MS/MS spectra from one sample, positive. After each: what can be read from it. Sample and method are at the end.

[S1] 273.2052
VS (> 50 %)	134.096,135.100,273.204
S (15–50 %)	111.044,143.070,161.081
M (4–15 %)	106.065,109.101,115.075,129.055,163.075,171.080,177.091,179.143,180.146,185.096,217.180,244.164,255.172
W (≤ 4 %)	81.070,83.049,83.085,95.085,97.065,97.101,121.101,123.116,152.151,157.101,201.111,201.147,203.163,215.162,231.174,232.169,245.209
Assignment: By mass alone: 161.081 C7H13O4+, 143.070 C7H11O3+, 134.096 C9H12N+, 129.055 C6H9O3+, 115.075 C6H11O2+, 109.101 C8H13+, 106.065 C7H8N+. Retention 10.7 min.

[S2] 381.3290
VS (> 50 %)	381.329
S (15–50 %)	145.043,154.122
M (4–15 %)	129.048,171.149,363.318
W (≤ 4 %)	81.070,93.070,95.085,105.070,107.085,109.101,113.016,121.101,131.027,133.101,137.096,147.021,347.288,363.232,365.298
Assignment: By mass alone: 171.149 C9H19N2O+, 154.122 C9H16NO+, 121.101 C9H13+, 109.101 C8H13+, 105.070 C8H9+, 95.085 C7H11+. Retention 10.8 min.

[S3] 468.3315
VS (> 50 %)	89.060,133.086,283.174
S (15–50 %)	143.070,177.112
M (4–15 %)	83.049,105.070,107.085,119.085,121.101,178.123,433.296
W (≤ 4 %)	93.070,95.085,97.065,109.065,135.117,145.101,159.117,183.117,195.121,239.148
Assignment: By mass alone: 143.070 C7H11O3+, 119.085 C9H11+, 107.085 C8H11+, 105.070 C8H9+, 89.060 C4H9O2+, 83.049 C5H7O+. Retention 10.8 min.
